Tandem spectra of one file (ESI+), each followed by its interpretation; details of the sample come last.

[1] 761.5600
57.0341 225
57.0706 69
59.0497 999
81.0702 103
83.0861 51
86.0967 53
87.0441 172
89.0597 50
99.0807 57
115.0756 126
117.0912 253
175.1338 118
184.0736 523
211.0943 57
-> Fragments with one fitting formula: 87.0441 C4H7O2+, 81.0702 C6H9+, 59.0497 C3H7O+, 57.0706 C4H9+, 57.0341 C3H5O+. Eluted at 420 s.

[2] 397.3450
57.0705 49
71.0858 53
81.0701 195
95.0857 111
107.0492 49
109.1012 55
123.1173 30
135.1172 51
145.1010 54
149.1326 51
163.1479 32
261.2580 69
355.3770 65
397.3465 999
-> Assigned ions: 261.2580 C19H33+, 109.1012 C8H13+, 95.0857 C7H11+, 81.0701 C6H9+. Likely formula C28H44O ([M+H]+, ion C28H45O+). (p = 0.74). Eluted at 421 s.
Candidates for C28H44O [M+H]+, with the chance of each: campesta-3,5-dien-7-one, CC(C)C(C)CCC(C)C1CCC2C3C(=O)C=C4C=CCCC4(C)C3CCC12C, p=0.10; not listed, p=0.90

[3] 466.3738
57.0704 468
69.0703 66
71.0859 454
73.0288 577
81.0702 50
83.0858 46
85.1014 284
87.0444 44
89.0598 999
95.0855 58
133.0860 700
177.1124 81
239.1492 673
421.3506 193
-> Fragments: 421.3506 C23H49O6+, 239.1492 C10H23O6+, 85.1014 C6H13+, 73.0288 C3H5O2+, 71.0859 C5H11+, 57.0704 C4H9+. Likely formula C24H48O7 ([M+NH4]+, ion C24H52NO7+). (p = 0.90). Eluted at 422 s.
Candidates for C24H48O7 [M+NH4]+, with the chance of each: CCCCCCCCCCCCCC(=O)OCCOCCOCCOCCOCCO, p=0.07; CCCCCCCCCCCCCOCCOCCOCCOCCOCCOC=O (in silico), p=0.07; CCCCCCCCCCCCOCCOCCOCCOCCOCCOC(C)=O, p=0.04; not listed, p=0.82

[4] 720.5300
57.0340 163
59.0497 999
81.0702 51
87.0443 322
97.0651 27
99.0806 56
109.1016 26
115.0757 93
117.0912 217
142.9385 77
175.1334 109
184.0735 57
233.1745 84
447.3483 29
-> Fragments with one fitting formula: 87.0443 C4H7O2+, 81.0702 C6H9+, 59.0497 C3H7O+, 57.0340 C3H5O+. Ranked ion formulas (unconfirmed): C42H75NO6P+ (93% of fragment height). Eluted at 423 s.

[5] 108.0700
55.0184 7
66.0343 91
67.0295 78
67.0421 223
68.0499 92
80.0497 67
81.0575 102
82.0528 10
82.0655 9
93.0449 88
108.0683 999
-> Fragments with one fitting formula: 93.0449 C5H5N2+, 80.0497 C5H6N+, 68.0499 C4H6N+, 67.0295 C3H3N2+, 66.0343 C4H4N+. Eluted at 423 s.

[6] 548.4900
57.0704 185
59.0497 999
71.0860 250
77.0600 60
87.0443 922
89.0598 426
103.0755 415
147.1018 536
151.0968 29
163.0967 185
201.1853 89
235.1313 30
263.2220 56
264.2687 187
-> Fragments with one fitting formula: 89.0598 C4H9O2+, 87.0443 C4H7O2+, 71.0860 C5H11+, 59.0497 C3H7O+, 57.0704 C4H9+. Commonly read as 89.0598 (polyethylene glycol unit), though other structures fit. Ranked ion formulas (unconfirmed): C31H66NO6+ (96% of fragment height). Eluted at 423 s.

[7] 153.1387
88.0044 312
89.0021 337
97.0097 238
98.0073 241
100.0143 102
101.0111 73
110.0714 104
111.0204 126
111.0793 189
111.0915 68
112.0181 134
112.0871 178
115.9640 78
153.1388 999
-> Losses from the precursor: C3H6 to 111.0915. Ion formula C9H17N2+; adduct and structure open. This ion alone may not settle the call. Some main peaks are unassigned, so the spectrum may be mixed. Eluted at 424 s.

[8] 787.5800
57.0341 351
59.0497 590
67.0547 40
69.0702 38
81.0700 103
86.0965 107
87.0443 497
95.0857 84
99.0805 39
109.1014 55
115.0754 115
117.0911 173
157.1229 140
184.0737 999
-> Fragments with one fitting formula: 157.1229 C9H17O2+, 87.0443 C4H7O2+, 86.0965 C5H12N+, 59.0497 C3H7O+, 57.0341 C3H5O+. Eluted at 424 s.

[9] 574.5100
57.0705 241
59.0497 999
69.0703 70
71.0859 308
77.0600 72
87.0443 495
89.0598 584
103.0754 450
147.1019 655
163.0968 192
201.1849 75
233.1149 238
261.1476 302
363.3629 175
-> Fragments with one fitting formula: 89.0598 C4H9O2+, 87.0443 C4H7O2+, 71.0859 C5H11+, 59.0497 C3H7O+, 57.0705 C4H9+. Commonly read as 89.0598 (polyethylene glycol unit), though other structures fit. Eluted at 424 s.

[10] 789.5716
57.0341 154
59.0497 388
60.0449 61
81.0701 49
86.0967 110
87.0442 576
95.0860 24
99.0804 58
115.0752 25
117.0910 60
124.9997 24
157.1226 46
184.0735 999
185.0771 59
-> Fragments with one fitting formula: 87.0442 C4H7O2+, 86.0967 C5H12N+, 60.0449 C2H6NO+, 59.0497 C3H7O+, 57.0341 C3H5O+. Eluted at 425 s.

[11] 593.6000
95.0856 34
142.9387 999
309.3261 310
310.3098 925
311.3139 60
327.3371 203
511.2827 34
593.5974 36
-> Main product ions: 327.3371 C20H43N2O+, 310.3098 C20H40NO+, 309.3261 C20H41N2+. Ion formula C38H77N2O2+; adduct and structure open. (p = 1.00). Eluted at 426 s.

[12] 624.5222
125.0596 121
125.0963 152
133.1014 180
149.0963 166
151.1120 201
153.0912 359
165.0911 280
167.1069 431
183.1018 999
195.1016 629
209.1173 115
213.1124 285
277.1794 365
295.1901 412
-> Main product ions: 195.1016 C11H15O3+, 183.1018 C10H15O3+, 167.1069 C10H15O2+. Tentative composition C37H70NO6+. (p = 0.52). Eluted at 426 s.

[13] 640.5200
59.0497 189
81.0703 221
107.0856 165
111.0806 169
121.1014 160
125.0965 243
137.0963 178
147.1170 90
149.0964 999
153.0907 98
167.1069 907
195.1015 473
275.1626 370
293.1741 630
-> Fragments with one fitting formula: 147.1170 C11H15+, 107.0856 C8H11+, 81.0703 C6H9+, 59.0497 C3H7O+. Eluted at 427 s.

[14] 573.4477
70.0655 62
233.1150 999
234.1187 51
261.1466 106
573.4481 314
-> Tentative composition C34H62NaO5+. This ion alone may not settle the call. (p = 0.68). Eluted at 428 s.

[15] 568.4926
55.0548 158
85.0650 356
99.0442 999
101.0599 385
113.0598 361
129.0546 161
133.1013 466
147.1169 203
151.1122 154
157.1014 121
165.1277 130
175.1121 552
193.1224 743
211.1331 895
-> Ion formula C34H66NO5+; adduct and structure open. This scan alone may not settle the call. (p = 0.91). Eluted at 428 s.

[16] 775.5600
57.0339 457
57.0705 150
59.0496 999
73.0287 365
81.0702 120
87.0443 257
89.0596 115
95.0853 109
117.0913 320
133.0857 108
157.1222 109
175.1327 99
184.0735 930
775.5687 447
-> Fragments with one fitting formula: 87.0443 C4H7O2+, 73.0287 C3H5O2+, 59.0496 C3H7O+, 57.0705 C4H9+, 57.0339 C3H5O+. Eluted at 428 s.

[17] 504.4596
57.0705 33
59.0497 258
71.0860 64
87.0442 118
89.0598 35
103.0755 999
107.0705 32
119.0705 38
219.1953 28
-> Ranked ion formulas (unconfirmed): C29H62NO5+ (100% of fragment height). The first would be C29H58O5 as [M+NH4]+. Assuming C29H62NO5+: peaks explained: 103.0755 C5H11O2+, 87.0442 C4H7O2+, 71.0860 C5H11+, 59.0497 C3H7O+. Eluted at 429 s.

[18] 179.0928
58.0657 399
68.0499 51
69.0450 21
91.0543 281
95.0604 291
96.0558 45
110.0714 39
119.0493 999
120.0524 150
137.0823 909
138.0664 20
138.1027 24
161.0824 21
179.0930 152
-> Losses from the precursor: C2H2O to 137.0823. Fragments: 137.0823 C6H9N4+, 95.0604 C5H7N2+, 68.0499 C4H6N+, 58.0657 C3H8N+. Ion formula C8H11N4O+; adduct and structure open. (p = 0.99). Eluted at 429 s.

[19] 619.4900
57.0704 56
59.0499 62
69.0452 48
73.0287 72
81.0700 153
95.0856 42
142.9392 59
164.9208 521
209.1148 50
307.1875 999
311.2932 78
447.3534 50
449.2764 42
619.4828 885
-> Fragments with one fitting formula: 81.0700 C6H9+, 73.0287 C3H5O2+, 59.0499 C3H7O+, 57.0704 C4H9+. Eluted at 430 s.

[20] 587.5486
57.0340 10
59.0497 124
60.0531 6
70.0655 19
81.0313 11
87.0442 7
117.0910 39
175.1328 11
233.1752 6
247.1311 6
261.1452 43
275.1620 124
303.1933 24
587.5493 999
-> Tentative composition C36H72N2NaO2+. This ion alone may not settle the call. Eluted at 432 s.

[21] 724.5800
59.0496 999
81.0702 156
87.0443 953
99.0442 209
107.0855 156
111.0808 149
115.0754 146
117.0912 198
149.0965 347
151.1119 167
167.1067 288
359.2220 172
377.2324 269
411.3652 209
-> Fragments with one fitting formula: 149.0965 C10H13O+, 107.0855 C8H11+, 87.0443 C4H7O2+, 81.0702 C6H9+, 59.0496 C3H7O+. Eluted at 433 s.

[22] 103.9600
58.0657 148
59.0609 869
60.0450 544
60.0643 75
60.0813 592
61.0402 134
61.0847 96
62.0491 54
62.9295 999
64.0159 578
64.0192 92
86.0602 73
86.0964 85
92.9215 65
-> Not annotated. Eluted at 433 s.

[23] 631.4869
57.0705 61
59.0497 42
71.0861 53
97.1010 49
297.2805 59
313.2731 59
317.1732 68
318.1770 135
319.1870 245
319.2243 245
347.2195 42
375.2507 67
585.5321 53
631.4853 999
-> Fragments with one fitting formula: 97.1010 C7H13+, 71.0861 C5H11+, 59.0497 C3H7O+, 57.0705 C4H9+. Ranked ion formulas (unconfirmed): C34H67N2O8+ (84% of fragment height). Eluted at 433 s.

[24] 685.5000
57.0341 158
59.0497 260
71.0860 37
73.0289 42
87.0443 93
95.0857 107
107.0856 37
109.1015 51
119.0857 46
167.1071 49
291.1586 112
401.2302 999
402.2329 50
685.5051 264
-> Fragments with one fitting formula: 109.1015 C8H13+, 95.0857 C7H11+, 87.0443 C4H7O2+, 59.0497 C3H7O+, 57.0341 C3H5O+. Ranked ion formulas (unconfirmed): C37H69N2O9+ (96% of fragment height). Eluted at 434 s.

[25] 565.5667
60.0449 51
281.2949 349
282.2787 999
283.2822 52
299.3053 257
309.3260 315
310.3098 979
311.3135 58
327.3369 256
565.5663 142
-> Fragment formulas: 310.3098 C20H40NO+, 309.3260 C20H41N2+, 282.2787 C18H36NO+, 281.2949 C18H37N2+. [M+H]+ of C36H72N2O2; probably N-[2-(hexadecanoylamino)ethyl]octadecanamide, CCCCCCCCCCCCCCCCCC(=O)NCCNC(=O)CCCCCCCCCCCCCCC or a near isomer. (p = 0.73). Eluted at 435 s.
Candidates for C36H72N2O2 [M+H]+, with the chance of each: N-[2-(hexadecanoylamino)ethyl]octadecanamide, CCCCCCCCCCCCCCCCCC(=O)NCCNC(=O)CCCCCCCCCCCCCCC, p=0.73; not listed, p=0.27

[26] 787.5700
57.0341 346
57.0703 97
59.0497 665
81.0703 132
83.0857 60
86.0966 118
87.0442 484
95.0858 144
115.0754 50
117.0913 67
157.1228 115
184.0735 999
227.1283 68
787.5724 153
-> Fragments with one fitting formula: 95.0858 C7H11+, 87.0442 C4H7O2+, 81.0703 C6H9+, 59.0497 C3H7O+, 57.0341 C3H5O+. Eluted at 435 s.

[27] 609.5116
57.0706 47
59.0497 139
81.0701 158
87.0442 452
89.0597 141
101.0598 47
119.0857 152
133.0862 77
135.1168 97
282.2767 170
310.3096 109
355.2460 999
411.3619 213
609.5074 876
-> Tentative composition C37H69O6+. This ion alone may not settle the call. (p = 0.64). Eluted at 436 s.

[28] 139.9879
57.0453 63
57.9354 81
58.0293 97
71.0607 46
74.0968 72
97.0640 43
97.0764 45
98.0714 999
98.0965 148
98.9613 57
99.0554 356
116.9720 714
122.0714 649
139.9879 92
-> Likely inorganic or metal-containing ion. This scan alone may not settle the call. (p = 0.78). Eluted at 436 s.

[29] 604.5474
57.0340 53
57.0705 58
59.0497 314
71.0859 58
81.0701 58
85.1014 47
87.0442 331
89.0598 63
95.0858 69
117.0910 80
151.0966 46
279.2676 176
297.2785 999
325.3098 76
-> Fragments with one fitting formula: 95.0858 C7H11+, 89.0598 C4H9O2+, 87.0442 C4H7O2+, 59.0497 C3H7O+, 57.0705 C4H9+. Ranked ion formulas (unconfirmed): C35H74NO6+ (97% of fragment height). Eluted at 437 s.

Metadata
Sample origin: Homo sapiens
MS platform: Q Exactive
Preparation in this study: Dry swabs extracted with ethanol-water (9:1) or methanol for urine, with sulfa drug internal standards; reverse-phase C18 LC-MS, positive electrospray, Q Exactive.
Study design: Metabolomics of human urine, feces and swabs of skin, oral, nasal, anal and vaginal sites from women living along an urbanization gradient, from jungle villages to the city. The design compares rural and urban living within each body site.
Run details: method: C18 positive ESI, Q Exactive; material: vagina; extract: ethanol-water (9:1); clinical group: healthy
Data set: Amerindians UrbanizationGradient
